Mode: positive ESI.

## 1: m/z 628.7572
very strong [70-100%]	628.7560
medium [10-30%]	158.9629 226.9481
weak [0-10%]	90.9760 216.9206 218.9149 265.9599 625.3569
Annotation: Reads as inorganic or metal-containing ion. (p = 0.80). Eluted at 641 s.

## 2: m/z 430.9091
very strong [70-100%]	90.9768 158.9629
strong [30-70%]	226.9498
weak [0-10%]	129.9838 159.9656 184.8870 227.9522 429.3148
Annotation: Reads as inorganic or metal-containing ion. (p = 0.80). Eluted at 657 s.

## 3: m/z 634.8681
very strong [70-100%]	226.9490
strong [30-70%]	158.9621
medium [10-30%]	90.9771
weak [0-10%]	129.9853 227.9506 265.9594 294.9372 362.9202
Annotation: Reads as inorganic or metal-containing ion. (p = 0.80). Eluted at 659 s.

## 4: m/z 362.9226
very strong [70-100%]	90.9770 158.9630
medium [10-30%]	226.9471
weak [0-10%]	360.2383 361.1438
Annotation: Reads as inorganic or metal-containing ion. (p = 0.80). Eluted at 661 s.

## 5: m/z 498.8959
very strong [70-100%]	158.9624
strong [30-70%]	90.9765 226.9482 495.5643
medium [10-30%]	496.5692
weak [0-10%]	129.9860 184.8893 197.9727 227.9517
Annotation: Reads as inorganic or metal-containing ion. (p = 0.80). Eluted at 663 s.

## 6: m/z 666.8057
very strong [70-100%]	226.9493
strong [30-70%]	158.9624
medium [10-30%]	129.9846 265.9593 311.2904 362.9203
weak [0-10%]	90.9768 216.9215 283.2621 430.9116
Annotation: Reads as inorganic or metal-containing ion. (p = 0.80). Eluted at 671 s.

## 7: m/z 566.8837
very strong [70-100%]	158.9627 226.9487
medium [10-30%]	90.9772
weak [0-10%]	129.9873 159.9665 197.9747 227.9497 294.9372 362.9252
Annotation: Reads as inorganic or metal-containing ion. (p = 0.80). Eluted at 672 s.

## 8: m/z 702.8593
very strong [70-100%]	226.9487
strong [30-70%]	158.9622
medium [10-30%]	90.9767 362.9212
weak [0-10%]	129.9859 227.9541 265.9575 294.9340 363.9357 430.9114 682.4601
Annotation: Likely salt cluster ion: C7H14O21P2Na9+. A better scan would help confirm this. (p = 0.80). Eluted at 672 s.

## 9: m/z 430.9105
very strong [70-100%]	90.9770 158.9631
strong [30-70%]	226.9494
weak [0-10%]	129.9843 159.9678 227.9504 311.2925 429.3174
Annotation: Reads as inorganic or metal-containing ion. (p = 0.80). Eluted at 689 s.

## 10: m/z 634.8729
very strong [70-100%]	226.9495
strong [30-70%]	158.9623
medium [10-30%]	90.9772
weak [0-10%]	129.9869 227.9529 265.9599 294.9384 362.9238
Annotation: Reads as inorganic or metal-containing ion. (p = 0.80). Eluted at 689 s.

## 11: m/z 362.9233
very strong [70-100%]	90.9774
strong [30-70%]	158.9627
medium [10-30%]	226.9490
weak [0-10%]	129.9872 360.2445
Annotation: Reads as inorganic or metal-containing ion. (p = 0.80). Eluted at 693 s.

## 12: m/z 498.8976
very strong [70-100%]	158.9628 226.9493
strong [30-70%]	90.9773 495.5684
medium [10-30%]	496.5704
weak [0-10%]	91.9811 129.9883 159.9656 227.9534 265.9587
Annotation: Likely salt cluster ion: C7H3O10F6Na6+. (p = 0.96). Eluted at 695 s.

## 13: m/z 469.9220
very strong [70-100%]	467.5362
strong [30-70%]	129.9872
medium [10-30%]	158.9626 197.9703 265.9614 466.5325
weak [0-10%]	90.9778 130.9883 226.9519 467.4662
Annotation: Reads as inorganic or metal-containing ion. (p = 0.80). Eluted at 696 s.

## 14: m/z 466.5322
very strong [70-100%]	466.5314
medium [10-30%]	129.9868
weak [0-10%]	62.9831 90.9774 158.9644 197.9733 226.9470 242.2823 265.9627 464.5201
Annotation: Reads as inorganic or metal-containing ion. (p = 0.80). Eluted at 697 s.

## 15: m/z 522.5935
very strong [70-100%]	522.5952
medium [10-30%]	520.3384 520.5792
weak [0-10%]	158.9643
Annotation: Best ion formula, uncertain: C36H76N+. A better scan would help confirm this. Eluted at 697 s.

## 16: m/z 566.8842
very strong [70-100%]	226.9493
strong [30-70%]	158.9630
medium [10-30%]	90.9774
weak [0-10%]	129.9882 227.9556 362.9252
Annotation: Reads as inorganic or metal-containing ion. (p = 0.80). Eluted at 704 s.

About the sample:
Sample origin: Mus musculus
Instrument: impact
Preparation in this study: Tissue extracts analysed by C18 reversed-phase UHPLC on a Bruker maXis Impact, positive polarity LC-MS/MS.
Treatment: Candida colonization
Method: C18 RP-UHPLC positive maXis Impact
Material: vagina
